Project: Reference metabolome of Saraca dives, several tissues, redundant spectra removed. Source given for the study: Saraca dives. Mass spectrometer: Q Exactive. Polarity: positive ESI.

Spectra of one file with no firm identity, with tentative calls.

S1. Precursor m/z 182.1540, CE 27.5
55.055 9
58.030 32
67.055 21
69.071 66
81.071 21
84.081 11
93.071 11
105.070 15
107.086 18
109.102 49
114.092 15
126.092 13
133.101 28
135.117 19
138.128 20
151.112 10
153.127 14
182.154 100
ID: C11H20NO+; most likely C11H19NO as [M+H]+. No structure assigned. (p = 0.84).
Peaks:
  55.055 C4H7+ (loss of C7H13NO)
  58.030 C2H4NO+ (loss of C9H16)
  67.055 C5H7+ (loss of C6H13NO)
  69.071 C5H9+ (loss of C6H11NO)
  81.071 C6H9+ (loss of C5H11NO)
  84.081 C5H10N+ (loss of C6H10O)
  93.071 C7H9+ (loss of C4H11NO)
  105.070 C8H9+ (loss of C3H11NO)
  107.086 C8H11+ (loss of C3H9NO)
  109.102 C8H13+ (loss of C3H7NO)
  114.092 C6H12NO+ (loss of C5H8)
  126.092 C7H12NO+ (loss of C4H8)
  133.101 C10H13+ (loss of CH7NO)
  135.117 C10H15+ (loss of CH5NO)
  138.128 C9H16N+ (loss of C2H4O)
  151.112 C10H15O+ (loss of CH5N)
  153.127 C10H17O+ (loss of CH3N)
  182.154 C11H20NO+ precursor

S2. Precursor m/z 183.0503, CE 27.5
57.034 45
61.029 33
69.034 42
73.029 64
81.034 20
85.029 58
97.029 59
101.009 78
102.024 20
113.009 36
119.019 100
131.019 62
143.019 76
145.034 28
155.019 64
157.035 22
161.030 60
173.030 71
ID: Neutral losses: C2H4 to 155.019. No formula scored well. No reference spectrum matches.

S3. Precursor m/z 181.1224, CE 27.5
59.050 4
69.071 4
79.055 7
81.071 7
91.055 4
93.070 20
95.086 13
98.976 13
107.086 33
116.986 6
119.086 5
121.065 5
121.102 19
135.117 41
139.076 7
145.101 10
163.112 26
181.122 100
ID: Likely Dihydroactinidiolide, CC1(C)CCCC2(C)OC(=O)C=C12 (C11H16O2, [M+H]+). Class: Benzofurans. (p = 0.82).
Peaks:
  59.050 C3H7O+ (loss of C8H10O)
  69.071 C5H9+ (loss of C6H8O2)
  79.055 C6H7+ (loss of C5H10O2)
  81.071 C6H9+ (loss of C5H8O2)
  91.055 C7H7+ (loss of C4H10O2)
  93.070 C7H9+ (loss of C4H8O2)
  95.086 C7H11+ (loss of C4H6O2)
  107.086 C8H11+ (loss of C3H6O2)
  119.086 C9H11+ (loss of C2H6O2)
  121.065 C8H9O+ (loss of C3H8O)
  121.102 C9H13+ (loss of C2H4O2)
  135.117 C10H15+ (loss of CH2O2)
  139.076 C8H11O2+ (loss of C3H6)
  145.101 C11H13+ (loss of 2 H2O)
  163.112 C11H15O+ (loss of H2O)
  181.122 C11H17O2+ precursor
Chance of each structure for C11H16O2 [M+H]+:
  Dihydroactinidiolide, CC1(C)CCCC2(C)OC(=O)C=C12 82%
  other 18%

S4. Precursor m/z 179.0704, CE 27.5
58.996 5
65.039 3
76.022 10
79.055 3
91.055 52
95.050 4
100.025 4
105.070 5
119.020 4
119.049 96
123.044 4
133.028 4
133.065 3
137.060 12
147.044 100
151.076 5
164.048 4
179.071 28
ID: Tentatively Methyl 4-hydroxycinnamate, COC(=O)C=Cc1ccc(O)cc1 (C10H10O3, [M+H]+). (p = 0.66).
Peaks:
  91.055 C7H7+ (loss of C3H4O3)
  105.070 C8H9+ (loss of C2H2O3)
  119.049 C8H7O+ (loss of C2H4O2)
  123.044 C7H7O2+ (loss of C3H4O)
  137.060 C8H9O2+ (loss of C2H2O)
  147.044 C9H7O2+ (loss of CH4O)
  151.076 C9H11O2+ (loss of CO)
  179.071 C10H11O3+ precursor
Chance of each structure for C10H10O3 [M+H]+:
  Methyl 4-hydroxycinnamate, COC(=O)C=Cc1ccc(O)cc1 66%
  other 34%

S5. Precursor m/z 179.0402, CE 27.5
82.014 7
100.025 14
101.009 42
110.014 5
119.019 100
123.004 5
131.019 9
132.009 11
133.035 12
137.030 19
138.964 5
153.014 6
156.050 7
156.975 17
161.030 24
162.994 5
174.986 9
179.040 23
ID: Neutral losses: H2O to 161.030, C2H2O to 137.030, CH2O2 to 133.035, C2H4O2 to 119.019. No formula scored well. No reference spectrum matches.

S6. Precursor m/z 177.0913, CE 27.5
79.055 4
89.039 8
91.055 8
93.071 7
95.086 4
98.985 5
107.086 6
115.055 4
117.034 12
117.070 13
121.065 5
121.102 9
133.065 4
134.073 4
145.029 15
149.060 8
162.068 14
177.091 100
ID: Composition C11H13O2+; not identified further. (p = 1.00).
Peaks:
  79.055 C6H7+ (loss of C5H6O2)
  89.039 C7H5+ (loss of C4H8O2)
  91.055 C7H7+ (loss of C4H6O2)
  93.071 C7H9+ (loss of C4H4O2)
  95.086 C7H11+ (loss of C4H2O2)
  107.086 C8H11+ (loss of C3H2O2)
  115.055 C9H7+ (loss of C2H6O2)
  117.034 C8H5O+ (loss of C3H8O)
  117.070 C9H9+ (loss of C2H4O2)
  121.065 C8H9O+ (loss of C3H4O)
  121.102 C9H13+ (loss of C2O2)
  133.065 C9H9O+ (loss of C2H4O)
  134.073 C9H10O+•
  149.060 C9H9O2+ (loss of C2H4)
  162.068 C10H10O2+•
  177.091 C11H13O2+ precursor
Chance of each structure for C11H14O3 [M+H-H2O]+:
  Methoxyeugenol, C=CCc1cc(OC)c(O)c(OC)c1 11%
  other 89%

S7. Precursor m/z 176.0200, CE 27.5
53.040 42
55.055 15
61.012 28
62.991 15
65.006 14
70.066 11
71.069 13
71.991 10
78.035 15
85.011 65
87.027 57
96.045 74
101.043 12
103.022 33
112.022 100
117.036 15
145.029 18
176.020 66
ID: Tentatively 1-Methylsulfinylbutenyl isothiocyante, C[S+]([O-])C=CCCN=C=S (C6H9NOS2, [M+H]+). (p = 0.66).
Peaks:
  53.040 C4H5+ (loss of C2H5NOS2)
  55.055 C4H7+ (loss of C2H3NOS2)
  61.012 C2H5S+ (loss of C4H5NOS)
  62.991 CH3OS+ (loss of C5H7NS)
  65.006 CH5OS+ (loss of C5H5NS)
  70.066 C4H8N+ (loss of C2H2OS2)
  71.991 C2H2NS+ (loss of C4H8OS)
  78.035 C5H4N+ (loss of CH6OS2)
  85.011 C4H5S+ (loss of C2H5NOS)
  87.027 C4H7S+ (loss of C2H3NOS)
  96.045 C5H6NO+ (loss of CH4S2)
  101.043 C5H9S+ (loss of CHNOS)
  103.022 C4H7OS+ (loss of C2H3NS)
  112.022 C5H6NS+ (loss of CH4OS)
  176.020 C6H10NOS2+ precursor
Chance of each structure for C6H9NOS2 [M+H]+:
  1-Methylsulfinylbutenyl isothiocyante, C[S+]([O-])C=CCCN=C=S 66%
  other 34%

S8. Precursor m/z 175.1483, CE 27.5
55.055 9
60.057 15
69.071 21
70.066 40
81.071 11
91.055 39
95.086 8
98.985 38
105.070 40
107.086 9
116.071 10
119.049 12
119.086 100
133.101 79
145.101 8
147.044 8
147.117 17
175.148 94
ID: Neutral losses: C2H4 to 147.117, C3H6 to 133.101, C4H8 to 119.086. By mass alone: 147.117 C11H15+, 145.101 C11H13+, 133.101 C10H13+, 119.086 C9H11+, 107.086 C8H11+, 105.070 C8H9+, 95.086 C7H11+, 91.055 C7H7+. No formula scored well. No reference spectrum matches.

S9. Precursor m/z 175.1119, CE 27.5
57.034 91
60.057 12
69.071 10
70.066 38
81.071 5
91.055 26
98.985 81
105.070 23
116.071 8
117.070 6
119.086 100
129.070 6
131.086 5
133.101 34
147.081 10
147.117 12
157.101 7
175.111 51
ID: Neutral losses: CO to 147.117, C2H2O to 133.101. By mass alone: 157.101 C12H13+, 147.117 C11H15+, 133.101 C10H13+, 129.070 C10H9+, 119.086 C9H11+, 117.070 C9H9+, 105.070 C8H9+, 91.055 C7H7+. No formula scored well. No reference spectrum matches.

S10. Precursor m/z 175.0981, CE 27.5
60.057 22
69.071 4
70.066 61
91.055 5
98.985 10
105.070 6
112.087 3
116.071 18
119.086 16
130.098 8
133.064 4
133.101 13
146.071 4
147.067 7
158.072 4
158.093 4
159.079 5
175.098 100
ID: C9H11N4+; most likely C9H10N4 as [M+H]+. No structure assigned. (p = 0.87).
Peaks:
  69.071 C5H9+ (loss of C4H2N4)
  70.066 C4H8N+ (loss of C5H3N3)
  91.055 C7H7+ (loss of C2H4N4)
  146.071 C8H8N3+ (loss of CH3N)
  147.067 C7H7N4+ (loss of C2H4)
  158.072 C9H8N3+ (loss of NH3)
  175.098 C9H11N4+ precursor

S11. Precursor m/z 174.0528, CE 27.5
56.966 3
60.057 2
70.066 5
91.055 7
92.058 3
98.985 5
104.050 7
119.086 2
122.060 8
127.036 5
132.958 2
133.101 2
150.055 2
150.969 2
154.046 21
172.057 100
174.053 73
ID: Neutral losses: HF to 154.046. By mass alone: 122.060 C7H8NO+, 104.050 C7H6N+, 91.055 C7H7+. No formula scored well. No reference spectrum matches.

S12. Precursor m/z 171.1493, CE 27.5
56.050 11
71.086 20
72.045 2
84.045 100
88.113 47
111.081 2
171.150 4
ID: C9H19N2O+; most likely C9H18N2O as [M+H]+. No structure assigned. (p = 0.85).
Peaks:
  56.050 C3H6N+ (loss of C6H13NO)
  71.086 C5H11+ (loss of C4H8N2O)
  84.045 C4H6NO+ (loss of C5H13N)
  88.113 C5H14N+ (loss of C4H5NO)
  171.150 C9H19N2O+ precursor

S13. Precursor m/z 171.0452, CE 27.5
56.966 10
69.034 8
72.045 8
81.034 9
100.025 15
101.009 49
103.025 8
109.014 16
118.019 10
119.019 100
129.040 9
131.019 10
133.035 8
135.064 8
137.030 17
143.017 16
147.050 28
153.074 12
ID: No formula scored well. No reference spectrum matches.

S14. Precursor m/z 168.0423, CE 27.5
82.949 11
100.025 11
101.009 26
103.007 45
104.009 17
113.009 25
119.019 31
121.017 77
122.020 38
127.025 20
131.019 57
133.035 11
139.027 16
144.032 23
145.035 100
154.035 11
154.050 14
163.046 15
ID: No formula scored well. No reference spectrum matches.

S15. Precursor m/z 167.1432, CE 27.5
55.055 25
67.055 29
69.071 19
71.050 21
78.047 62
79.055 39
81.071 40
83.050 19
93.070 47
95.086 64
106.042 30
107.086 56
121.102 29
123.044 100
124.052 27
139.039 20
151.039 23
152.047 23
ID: C11H19O+; most likely C11H18O as [M+H]+. No structure assigned. (p = 0.96).
Peaks:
  55.055 C4H7+ (loss of C7H12O)
  67.055 C5H7+ (loss of C6H12O)
  69.071 C5H9+ (loss of C6H10O)
  71.050 C4H7O+ (loss of C7H12)
  78.047 C6H6+•
  79.055 C6H7+ (loss of C5H12O)
  81.071 C6H9+ (loss of C5H10O)
  83.050 C5H7O+ (loss of C6H12)
  93.070 C7H9+ (loss of C4H10O)
  95.086 C7H11+ (loss of C4H8O)
  107.086 C8H11+ (loss of C3H8O)
  121.102 C9H13+ (loss of C2H6O)
Chance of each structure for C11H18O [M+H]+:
  2-(4-methylcyclohex-3-en-1-yl)but-3-en-2-ol, C=CC(C)(O)C1CC=C(C)CC1 25%
  Nopol, CC1(C)C2CC=C(CCO)C1C2 5%
  other 70%
